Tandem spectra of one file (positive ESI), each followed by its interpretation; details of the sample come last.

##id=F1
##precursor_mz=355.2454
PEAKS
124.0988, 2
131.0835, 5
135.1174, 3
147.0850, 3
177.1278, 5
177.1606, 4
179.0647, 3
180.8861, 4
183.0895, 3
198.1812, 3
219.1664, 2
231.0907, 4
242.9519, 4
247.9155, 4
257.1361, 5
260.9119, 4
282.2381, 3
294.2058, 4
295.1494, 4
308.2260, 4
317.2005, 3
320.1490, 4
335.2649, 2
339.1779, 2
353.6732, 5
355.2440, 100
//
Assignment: Ion formula C18H36NaO5+; adduct and structure open. This ion alone may not settle the call. Observed at 4.7 min.

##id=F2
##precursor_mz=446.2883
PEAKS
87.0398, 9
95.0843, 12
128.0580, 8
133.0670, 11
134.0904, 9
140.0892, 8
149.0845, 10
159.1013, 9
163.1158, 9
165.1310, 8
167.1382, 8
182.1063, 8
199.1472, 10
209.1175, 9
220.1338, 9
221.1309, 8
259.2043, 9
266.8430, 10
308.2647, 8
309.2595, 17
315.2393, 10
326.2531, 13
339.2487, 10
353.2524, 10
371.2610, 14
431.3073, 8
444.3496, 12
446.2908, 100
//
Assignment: Tentative composition C26H40NO5+. This scan alone may not settle the call. Observed at 4.5 min.

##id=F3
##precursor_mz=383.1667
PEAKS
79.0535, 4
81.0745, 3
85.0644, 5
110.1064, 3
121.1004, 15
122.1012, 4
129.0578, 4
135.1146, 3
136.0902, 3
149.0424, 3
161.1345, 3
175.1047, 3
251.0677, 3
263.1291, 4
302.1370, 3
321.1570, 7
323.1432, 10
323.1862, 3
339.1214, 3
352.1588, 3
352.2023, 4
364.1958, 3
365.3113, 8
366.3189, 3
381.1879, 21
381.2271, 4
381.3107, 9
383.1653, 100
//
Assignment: Tentative composition C17H28NaO8+. This scan alone may not settle the call. Observed at 4.6 min.

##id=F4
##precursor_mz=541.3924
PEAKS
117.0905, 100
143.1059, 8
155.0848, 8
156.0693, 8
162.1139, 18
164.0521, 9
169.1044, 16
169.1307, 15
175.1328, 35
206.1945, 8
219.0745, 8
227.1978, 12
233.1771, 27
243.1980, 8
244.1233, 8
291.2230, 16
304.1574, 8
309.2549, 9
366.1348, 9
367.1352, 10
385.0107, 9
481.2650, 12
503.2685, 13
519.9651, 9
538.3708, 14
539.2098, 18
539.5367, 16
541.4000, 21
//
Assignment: Ion formula C27H57O10+; adduct and structure open. This scan alone may not settle the call. Observed at 4.7 min.

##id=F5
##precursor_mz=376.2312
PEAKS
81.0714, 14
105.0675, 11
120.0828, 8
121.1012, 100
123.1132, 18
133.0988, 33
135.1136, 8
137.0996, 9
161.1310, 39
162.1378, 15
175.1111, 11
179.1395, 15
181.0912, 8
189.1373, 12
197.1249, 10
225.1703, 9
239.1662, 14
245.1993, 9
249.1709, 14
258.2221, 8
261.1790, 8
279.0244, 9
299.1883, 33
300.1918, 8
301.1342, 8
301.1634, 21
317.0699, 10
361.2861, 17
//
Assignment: Ion formula C18H34NO7+; adduct and structure open. This scan alone may not settle the call. Observed at 4.6 min.

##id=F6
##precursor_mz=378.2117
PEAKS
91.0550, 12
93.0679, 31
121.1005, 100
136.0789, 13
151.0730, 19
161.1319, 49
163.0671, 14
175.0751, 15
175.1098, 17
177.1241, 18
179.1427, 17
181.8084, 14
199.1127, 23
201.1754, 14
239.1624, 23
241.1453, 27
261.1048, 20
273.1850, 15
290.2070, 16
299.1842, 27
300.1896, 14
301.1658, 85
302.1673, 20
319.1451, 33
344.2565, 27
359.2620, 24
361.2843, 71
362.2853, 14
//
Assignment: Tentative composition C17H32NO8+. This scan alone may not settle the call. Observed at 4.6 min.

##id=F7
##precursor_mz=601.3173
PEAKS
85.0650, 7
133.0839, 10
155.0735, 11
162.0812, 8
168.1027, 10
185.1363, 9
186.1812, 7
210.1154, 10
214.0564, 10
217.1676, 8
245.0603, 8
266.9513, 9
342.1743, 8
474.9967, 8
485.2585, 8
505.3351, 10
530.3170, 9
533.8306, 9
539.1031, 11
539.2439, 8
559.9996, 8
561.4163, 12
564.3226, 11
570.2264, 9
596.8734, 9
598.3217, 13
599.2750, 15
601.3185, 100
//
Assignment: Peaks explained: 530.3170 C36H40N3O+, 485.2585 C34H33N2O+, 245.0603 C17H9O2+. Tentative composition C38H41N4O3+. Observed at 4.7 min.

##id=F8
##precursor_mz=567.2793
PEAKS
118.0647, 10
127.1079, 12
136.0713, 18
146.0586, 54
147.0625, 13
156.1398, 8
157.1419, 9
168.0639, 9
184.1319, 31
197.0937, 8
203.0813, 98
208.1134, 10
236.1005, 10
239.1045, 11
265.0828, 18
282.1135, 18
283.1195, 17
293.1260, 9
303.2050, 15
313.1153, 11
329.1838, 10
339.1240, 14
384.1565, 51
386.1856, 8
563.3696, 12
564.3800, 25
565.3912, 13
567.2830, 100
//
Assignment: Low-mass fragments fit 118.0647 C8H8N+. Observed at 4.7 min.

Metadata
Species: Homo sapiens
Acquired on: maXis
Study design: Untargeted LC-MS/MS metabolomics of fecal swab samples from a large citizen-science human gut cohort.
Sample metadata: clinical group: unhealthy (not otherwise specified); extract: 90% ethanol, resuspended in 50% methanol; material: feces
Study: AmericanGut3K dataset
Tags: Fecal
